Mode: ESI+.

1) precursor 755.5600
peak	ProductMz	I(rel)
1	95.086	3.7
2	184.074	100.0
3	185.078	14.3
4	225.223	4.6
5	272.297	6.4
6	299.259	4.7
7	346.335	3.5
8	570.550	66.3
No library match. Tentative formulas, best first: C45H75N2O7+ (score 0.15, explains 73%). Observed at 983 s.

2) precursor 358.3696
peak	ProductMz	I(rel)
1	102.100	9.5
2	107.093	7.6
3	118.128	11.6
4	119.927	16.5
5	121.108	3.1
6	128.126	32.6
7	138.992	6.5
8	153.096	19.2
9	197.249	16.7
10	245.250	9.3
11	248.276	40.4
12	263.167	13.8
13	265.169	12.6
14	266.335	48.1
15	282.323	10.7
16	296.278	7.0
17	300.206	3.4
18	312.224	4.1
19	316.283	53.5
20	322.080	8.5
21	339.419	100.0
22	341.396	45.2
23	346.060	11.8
Best ion formula, uncertain: C22H48NO2+. Much of the strong signal is not assigned to this ion. Observed at 984 s.

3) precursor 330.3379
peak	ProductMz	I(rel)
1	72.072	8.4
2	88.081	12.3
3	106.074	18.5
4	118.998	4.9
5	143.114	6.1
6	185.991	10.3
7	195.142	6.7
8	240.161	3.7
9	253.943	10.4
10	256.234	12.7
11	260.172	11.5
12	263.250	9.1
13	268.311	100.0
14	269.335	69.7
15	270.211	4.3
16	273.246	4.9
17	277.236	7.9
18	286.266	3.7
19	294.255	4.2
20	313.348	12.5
Best ion formula, uncertain: C20H44NO2+. Much of the strong signal is not assigned to this ion. Observed at 989 s.

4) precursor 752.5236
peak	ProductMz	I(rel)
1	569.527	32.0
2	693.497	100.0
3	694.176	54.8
Composition C40H76NNaO8P+; not identified further. A better scan would help confirm this. Much of the strong signal is not assigned to this ion. Observed at 1002 s.

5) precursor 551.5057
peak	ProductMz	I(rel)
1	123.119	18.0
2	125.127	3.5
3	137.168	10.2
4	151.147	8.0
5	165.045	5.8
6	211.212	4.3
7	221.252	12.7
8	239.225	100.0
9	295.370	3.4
Composition C35H67O4+; not identified further. A better scan would help confirm this. Much of the strong signal is not assigned to this ion. Observed at 1003 s.

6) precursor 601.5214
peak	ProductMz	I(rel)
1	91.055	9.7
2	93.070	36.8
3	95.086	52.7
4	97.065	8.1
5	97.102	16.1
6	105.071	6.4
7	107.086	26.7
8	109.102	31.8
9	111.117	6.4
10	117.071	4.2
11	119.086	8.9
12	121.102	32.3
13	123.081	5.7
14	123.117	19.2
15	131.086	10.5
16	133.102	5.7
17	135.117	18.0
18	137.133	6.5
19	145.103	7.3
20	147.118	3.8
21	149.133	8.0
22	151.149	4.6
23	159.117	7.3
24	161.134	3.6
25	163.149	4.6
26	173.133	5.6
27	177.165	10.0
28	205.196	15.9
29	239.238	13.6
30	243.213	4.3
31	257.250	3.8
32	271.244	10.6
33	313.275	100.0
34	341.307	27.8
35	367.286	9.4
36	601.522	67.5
Best ion formula, uncertain: C39H69O4+. Observed at 1003 s.
Fragment ions: 601.522: precursor | 367.286: C22H39O4+ | 341.307: C21H41O3+ | 313.275: C19H37O3+ | 271.244: C20H31+ | 243.213: C18H27+ | 239.238: C16H31O+ | 205.196: C15H25+ | 177.165: C13H21+ | 173.133: C13H17+ | 163.149: C12H19+ | 159.117: C12H15+ | 151.149: C11H19+ | 149.133: C11H17+ | 145.103: C11H13+ | 137.133: C10H17+ | 135.117: C10H15+ | 133.102: C10H13+ | 131.086: C10H11+ | 123.117: C9H15+ | 123.081: C8H11O+ | 121.102: C9H13+ | 119.086: C9H11+ | 117.071: C9H9+ | 111.117: C8H15+ | 109.102: C8H13+ | 107.086: C8H11+ | 105.071: C8H9+ | 97.102: C7H13+ | 97.065: C6H9O+ | 95.086: C7H11+ | 93.070: C7H9+ | 91.055: C7H7+

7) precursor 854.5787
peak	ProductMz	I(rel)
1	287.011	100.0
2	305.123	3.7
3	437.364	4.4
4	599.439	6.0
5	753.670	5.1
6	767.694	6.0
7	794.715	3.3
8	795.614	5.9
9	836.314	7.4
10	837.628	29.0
Best ion formula, uncertain: C43H85NO13P+. Estimated probability 0.58. Observed at 1004 s.
Fragment ions: 437.364: C27H49O4+ | 287.011: C14H8O5P+

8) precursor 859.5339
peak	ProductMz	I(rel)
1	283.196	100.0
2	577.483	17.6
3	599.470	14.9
Best ion formula, uncertain: C43H81NaO13P+. A better scan would help confirm this. Much of the strong signal is not assigned to this ion. Observed at 1006 s.

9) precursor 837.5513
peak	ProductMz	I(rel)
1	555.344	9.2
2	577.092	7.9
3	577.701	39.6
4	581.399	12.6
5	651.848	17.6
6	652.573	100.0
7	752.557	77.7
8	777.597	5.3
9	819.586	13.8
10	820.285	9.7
Best ion formula, uncertain: C43H82O13P+. Another ion of the same compound would help confirm this. Observed at 1008 s.

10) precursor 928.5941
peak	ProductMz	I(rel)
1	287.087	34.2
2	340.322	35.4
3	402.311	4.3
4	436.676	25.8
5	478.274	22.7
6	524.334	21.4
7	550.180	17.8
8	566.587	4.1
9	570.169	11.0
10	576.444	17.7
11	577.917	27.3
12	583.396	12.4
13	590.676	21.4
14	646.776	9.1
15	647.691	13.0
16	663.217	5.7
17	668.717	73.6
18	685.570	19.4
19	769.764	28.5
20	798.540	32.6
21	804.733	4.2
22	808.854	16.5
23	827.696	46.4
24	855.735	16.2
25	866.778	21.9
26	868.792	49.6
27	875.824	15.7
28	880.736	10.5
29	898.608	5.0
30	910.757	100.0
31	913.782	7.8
Best ion formula, uncertain: C49H87NO13P+. Observed at 1012 s.

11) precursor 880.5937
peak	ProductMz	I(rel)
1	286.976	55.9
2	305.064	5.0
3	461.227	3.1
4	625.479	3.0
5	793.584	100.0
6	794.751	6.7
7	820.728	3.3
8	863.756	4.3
Best ion formula, uncertain: C45H87NO13P+. A better scan would help confirm this. Estimated probability 0.76. Observed at 1018 s.
Fragment ions: 305.064: C8H18O10P+

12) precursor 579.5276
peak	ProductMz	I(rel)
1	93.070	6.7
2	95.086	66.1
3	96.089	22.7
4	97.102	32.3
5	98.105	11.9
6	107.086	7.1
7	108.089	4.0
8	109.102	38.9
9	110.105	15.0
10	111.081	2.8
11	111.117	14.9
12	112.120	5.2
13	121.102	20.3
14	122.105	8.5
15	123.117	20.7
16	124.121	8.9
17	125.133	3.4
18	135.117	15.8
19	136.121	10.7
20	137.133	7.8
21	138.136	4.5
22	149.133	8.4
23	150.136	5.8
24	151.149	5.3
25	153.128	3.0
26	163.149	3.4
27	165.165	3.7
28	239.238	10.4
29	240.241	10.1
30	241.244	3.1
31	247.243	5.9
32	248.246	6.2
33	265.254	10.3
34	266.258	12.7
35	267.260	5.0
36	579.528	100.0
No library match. Tentative formulas, best first: C39H67N2O+ (score 0.11, explains 65%). Fragments with one fitting formula: 165.165 C12H21+, 163.149 C12H19+, 151.149 C11H19+, 149.133 C11H17+, 137.133 C10H17+, 135.117 C10H15+, 125.133 C9H17+, 123.117 C9H15+, 121.102 C9H13+, 111.117 C8H15+, 109.102 C8H13+, 107.086 C8H11+, 97.102 C7H13+, 95.086 C7H11+, 93.070 C7H9+. Observed at 1018 s.

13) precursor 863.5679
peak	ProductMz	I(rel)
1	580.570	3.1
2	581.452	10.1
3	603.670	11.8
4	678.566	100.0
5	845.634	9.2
Tentatively the lipid PI 36:2 (C45H83O13P, [M+H]+). Another ion of the same compound would help confirm this. Estimated probability 0.63. Observed at 1024 s.

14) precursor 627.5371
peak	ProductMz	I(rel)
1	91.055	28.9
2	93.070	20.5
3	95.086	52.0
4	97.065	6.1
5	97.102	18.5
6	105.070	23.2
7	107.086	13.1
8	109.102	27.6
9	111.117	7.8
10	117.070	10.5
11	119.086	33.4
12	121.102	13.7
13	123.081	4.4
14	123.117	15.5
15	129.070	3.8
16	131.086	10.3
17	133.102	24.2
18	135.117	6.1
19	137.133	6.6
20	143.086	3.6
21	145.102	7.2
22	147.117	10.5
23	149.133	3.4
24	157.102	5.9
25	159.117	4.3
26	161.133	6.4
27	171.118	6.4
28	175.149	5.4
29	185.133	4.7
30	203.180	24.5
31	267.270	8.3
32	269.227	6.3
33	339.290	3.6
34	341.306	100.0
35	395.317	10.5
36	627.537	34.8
Best ion formula, uncertain: C41H71O4+. Observed at 1027 s.
Fragment ions: 627.537: precursor | 395.317: C24H43O4+ | 341.306: C21H41O3+ | 269.227: C20H29+ | 267.270: C18H35O+ | 203.180: C15H23+ | 185.133: C14H17+ | 175.149: C13H19+ | 171.118: C13H15+ | 161.133: C12H17+ | 159.117: C12H15+ | 157.102: C12H13+ | 147.117: C11H15+ | 145.102: C11H13+ | 137.133: C10H17+ | 135.117: C10H15+ | 133.102: C10H13+ | 131.086: C10H11+ | 123.117: C9H15+ | 123.081: C8H11O+ | 121.102: C9H13+ | 119.086: C9H11+ | 117.070: C9H9+ | 111.117: C8H15+ | 109.102: C8H13+ | 107.086: C8H11+ | 105.070: C8H9+ | 97.102: C7H13+ | 97.065: C6H9O+ | 95.086: C7H11+ | 93.070: C7H9+ | 91.055: C7H7+

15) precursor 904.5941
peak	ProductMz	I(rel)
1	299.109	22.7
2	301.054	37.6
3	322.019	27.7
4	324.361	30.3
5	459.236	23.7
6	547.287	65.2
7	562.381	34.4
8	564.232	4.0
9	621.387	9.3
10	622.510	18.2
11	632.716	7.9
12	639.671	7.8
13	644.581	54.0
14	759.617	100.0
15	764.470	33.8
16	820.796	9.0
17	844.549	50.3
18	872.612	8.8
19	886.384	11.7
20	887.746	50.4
Best ion formula, uncertain: C47H87NO13P+. Observed at 1028 s.

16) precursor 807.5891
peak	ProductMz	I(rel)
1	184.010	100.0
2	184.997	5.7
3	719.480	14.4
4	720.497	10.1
Best ion formula, uncertain: C42H84N2O10P+. A better scan would help confirm this. Observed at 1029 s.

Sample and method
Sample origin: Homo sapiens
Instrument: LTQ Orbitrap Velos
Preparation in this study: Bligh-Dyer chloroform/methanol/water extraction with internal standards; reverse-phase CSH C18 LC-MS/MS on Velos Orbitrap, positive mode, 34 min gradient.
Sample: material: cells; time: 48 h; strain: HEK293T; treatment: viral protein M plasmid
Title: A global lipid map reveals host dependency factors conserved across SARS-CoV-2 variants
